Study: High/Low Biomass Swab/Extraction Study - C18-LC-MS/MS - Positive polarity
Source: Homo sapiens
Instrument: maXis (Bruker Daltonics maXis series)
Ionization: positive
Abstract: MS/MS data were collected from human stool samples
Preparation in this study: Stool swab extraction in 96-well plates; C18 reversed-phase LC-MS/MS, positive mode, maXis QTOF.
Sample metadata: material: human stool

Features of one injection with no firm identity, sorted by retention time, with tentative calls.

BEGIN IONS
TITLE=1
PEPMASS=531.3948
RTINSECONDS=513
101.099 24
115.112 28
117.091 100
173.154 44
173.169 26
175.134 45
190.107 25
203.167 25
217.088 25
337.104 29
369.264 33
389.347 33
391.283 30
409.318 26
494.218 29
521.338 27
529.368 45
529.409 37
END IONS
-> Formula: undetermined. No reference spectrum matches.

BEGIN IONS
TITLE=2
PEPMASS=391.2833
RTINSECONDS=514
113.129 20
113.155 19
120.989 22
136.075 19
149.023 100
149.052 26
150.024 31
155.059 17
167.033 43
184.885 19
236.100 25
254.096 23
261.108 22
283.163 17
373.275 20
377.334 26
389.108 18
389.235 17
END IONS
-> Tentative composition C24H39O4+. Much of the strong signal is not assigned to this ion.

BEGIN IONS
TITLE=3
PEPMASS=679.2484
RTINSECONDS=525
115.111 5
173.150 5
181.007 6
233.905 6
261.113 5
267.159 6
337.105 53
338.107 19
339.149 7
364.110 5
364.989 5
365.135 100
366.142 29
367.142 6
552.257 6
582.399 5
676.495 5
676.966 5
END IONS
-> Formula: undetermined. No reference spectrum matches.
